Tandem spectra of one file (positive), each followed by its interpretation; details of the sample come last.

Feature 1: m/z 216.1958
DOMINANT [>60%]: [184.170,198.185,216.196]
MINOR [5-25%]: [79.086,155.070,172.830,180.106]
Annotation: C12H26NO2+; most likely C12H25NO2 as [M+H]+. No structure assigned. (p = 0.85). Eluted at 26.7 min. CE 21.
Assigned peaks: m/z 216.196 precursor; m/z 198.185 C12H24NO+ loss of H2O; m/z 184.170 C11H22NO+ loss of CH4O

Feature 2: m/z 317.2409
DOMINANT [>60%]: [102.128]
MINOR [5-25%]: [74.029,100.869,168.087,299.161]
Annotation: No confident formula. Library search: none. Eluted at 26.7 min. CE 21.

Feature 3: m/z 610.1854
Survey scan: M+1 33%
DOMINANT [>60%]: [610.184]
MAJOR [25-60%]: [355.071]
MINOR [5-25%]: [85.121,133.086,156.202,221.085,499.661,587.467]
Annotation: Likely siloxane background ion. A better scan would help confirm this. (p = 0.93). Eluted at 26.7 min. CE 21.

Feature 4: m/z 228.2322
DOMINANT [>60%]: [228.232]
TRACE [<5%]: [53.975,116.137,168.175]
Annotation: C14H30NO+; most likely C14H29NO as [M+H]+. No structure assigned. Eluted at 26.7 min. CE 21.

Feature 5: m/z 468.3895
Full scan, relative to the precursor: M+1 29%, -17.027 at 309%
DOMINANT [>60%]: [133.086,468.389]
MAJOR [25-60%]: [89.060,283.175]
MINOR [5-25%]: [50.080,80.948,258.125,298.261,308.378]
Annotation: C24H54NO7+; most likely C24H50O7 as [M+NH4]+. No structure assigned. Likely class: Organooxygen compounds. (p = 0.74). Eluted at 26.7 min. CE 21.
Assigned peaks: m/z 468.389 precursor; m/z 283.175 C12H27O7+
Ranked candidates for C24H50O7 [M+NH4]+: Hexaethylene glycol monododecyl ether, CCCCCCCCCCCCOCCOCCOCCOCCOCCOCCO 0.14; CCCCCCCCCCC(C)OCCOCCOCCOCCOCCOCCO (in silico) 0.10; CC(C)CC(C)CC(CC(C)C)OCCOCCOCCOCCOCCOCCO 0.05; none of these 0.71

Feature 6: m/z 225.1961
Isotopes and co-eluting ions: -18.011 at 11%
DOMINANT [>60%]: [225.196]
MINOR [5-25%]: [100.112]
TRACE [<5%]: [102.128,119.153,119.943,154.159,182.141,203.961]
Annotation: C13H25N2O+; most likely C13H24N2O as [M+H]+. No structure assigned. (p = 0.74). Eluted at 26.7 min. CE 21.
Assigned peaks: m/z 225.196 precursor; m/z 154.159 C10H20N+ loss of C3H5NO; m/z 102.128 C6H16N+; m/z 100.112 C6H14N+
Ranked candidates for C13H24N2O [M+H]+: Dicyclohexylurea, O=C(NC1CCCCC1)NC1CCCCC1 0.38; none of these 0.62

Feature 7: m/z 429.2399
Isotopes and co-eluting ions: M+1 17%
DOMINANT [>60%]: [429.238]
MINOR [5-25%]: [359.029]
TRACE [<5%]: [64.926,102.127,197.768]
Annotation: Likely siloxane background ion. A better scan would help confirm this. (p = 0.93). Eluted at 26.7 min. CE 21.

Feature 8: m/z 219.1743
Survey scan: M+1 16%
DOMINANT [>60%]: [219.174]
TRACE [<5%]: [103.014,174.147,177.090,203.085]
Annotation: Best ion formula, uncertain: C15H23O+. A better scan would help confirm this. Eluted at 26.7 min. CE 21.

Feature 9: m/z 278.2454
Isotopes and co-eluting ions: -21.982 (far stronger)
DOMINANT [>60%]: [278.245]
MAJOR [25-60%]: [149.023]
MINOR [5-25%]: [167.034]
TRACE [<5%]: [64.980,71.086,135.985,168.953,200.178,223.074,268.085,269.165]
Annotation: Composition C16H33NNaO+; not identified further. This ion alone may not settle the call. Eluted at 26.7 min. CE 21.

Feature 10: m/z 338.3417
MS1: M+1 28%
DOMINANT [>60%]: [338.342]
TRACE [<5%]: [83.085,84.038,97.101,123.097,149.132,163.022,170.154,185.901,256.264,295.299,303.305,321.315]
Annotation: Likely the lipid FA 22:1 amide (C22H43NO, [M+H]+). (p = 0.77). Eluted at 26.8 min. CE 21.
Assigned peaks: m/z 338.342 precursor; m/z 321.315 C22H41O+ loss of NH3; m/z 303.305 C22H39+ loss of H2O + NH3; m/z 295.299 C20H39O+ loss of C2H5N; m/z 256.264 C16H34NO+ loss of C6H10; m/z 170.154 C10H20NO+; m/z 149.132 C11H17+; m/z 97.101 C7H13+; m/z 83.085 C6H11+

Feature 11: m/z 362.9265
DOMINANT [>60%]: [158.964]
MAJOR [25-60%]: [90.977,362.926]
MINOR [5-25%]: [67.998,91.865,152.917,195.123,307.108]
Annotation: Likely inorganic or metal-containing ion. (p = 0.80). Eluted at 26.8 min. CE 21.

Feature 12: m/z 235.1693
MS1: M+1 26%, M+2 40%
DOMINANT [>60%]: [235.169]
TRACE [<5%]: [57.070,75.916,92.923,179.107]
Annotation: C15H23O2+; most likely C15H22O2 as [M+H]+. No structure assigned. (p = 0.78). Eluted at 26.8 min. CE 21.
Assigned peaks: m/z 235.169 precursor; m/z 179.107 C11H15O2+ loss of C4H8; m/z 57.070 C4H9+
Ranked candidates for C15H22O2 [M+H]+: 3,5-Ditert-butyl-4-hydroxybenzaldehyde, CC(C)(C)c1cc(C=O)cc(C(C)(C)C)c1O 0.30; 3,5-Di-tert-butylsalicylaldehyde, CC(C)(C)c1cc(C=O)c(O)c(C(C)(C)C)c1 0.09; butan-2-yl 4-tert-butylbenzoate, CCC(C)OC(=O)c1ccc(C(C)(C)C)cc1 0.05; none of these 0.56

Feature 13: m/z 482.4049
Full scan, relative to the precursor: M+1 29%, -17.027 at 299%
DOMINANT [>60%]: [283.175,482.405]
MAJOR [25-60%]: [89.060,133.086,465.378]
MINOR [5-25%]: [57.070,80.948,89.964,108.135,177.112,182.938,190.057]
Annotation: C25H56NO7+; most likely C25H52O7 as [M+NH4]+. No structure assigned. (p = 0.89). Eluted at 26.8 min. CE 21.
Assigned peaks: m/z 482.405 precursor; m/z 465.378 C25H53O7+ loss of NH3; m/z 283.175 C12H27O7+; m/z 57.070 C4H9+
Ranked candidates for C25H52O7 [M+NH4]+: CCCCCCCCCCCCCOCCOCCOCCOCCOCCOCCO 0.28; CCCCCCCCCCCC(C)OCCOCCOCCOCCOCCOCCO (in silico) 0.06; none of these 0.66

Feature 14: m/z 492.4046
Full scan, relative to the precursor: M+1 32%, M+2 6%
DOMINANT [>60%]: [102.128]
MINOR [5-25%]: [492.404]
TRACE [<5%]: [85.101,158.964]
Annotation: [M+H]+ of C30H53NO4; best candidate, uncertain: CCCCCCNC(=O)CCC(C)C1CCC2C3C(O)CC4CC(O)CCC4(C)C3CC(O)C12C. (p = 0.51). Eluted at 26.8 min. CE 21.
Assigned peaks: m/z 492.404 precursor; m/z 102.128 C6H16N+; m/z 85.101 C6H13+
Ranked candidates for C30H53NO4 [M+H]+: CCCCCCNC(=O)CCC(C)C1CCC2C3C(O)CC4CC(O)CCC4(C)C3CC(O)C12C 0.51; CCCCCCNC(=O)CCC(C)C1CCC2C3C(O)C(O)C4CC(O)CCC4(C)C3CCC12C (in silico) 0.04; none of these 0.45

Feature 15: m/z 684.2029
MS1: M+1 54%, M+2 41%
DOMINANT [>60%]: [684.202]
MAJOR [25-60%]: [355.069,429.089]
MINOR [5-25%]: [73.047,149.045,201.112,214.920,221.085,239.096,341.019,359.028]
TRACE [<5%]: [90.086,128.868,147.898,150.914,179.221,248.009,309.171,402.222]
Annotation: Likely siloxane background ion. A better scan would help confirm this. (p = 0.93). Eluted at 26.8 min. CE 21.

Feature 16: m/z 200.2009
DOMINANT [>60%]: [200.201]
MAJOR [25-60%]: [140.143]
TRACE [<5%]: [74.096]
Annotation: C12H26NO+; most likely C12H25NO as [M+H]+. No structure assigned. (p = 0.81). Eluted at 26.8 min. CE 21.
Assigned peaks: m/z 200.201 precursor; m/z 140.143 C9H18N+ loss of C3H8O; m/z 74.096 C4H12N+

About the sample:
Organism or sample type: Homo sapiens; human cytomegalovirus
Mass spectrometer: Thermo Orbitrap Exploris 240
Study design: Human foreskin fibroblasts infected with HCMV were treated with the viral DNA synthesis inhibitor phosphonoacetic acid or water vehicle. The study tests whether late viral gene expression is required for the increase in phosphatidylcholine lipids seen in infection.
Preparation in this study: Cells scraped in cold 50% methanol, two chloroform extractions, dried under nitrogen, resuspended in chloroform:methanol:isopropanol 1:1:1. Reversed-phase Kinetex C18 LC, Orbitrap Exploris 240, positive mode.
Sample: dose: 100 ug/mL; time: 72 hours post infection; method: positive mode, reversed phase C18; material: cultured primary fibroblast cells; treatment: HCMV infection with phosphonoacetic acid; strain: primary human foreskin fibroblasts (HFF)
Dataset: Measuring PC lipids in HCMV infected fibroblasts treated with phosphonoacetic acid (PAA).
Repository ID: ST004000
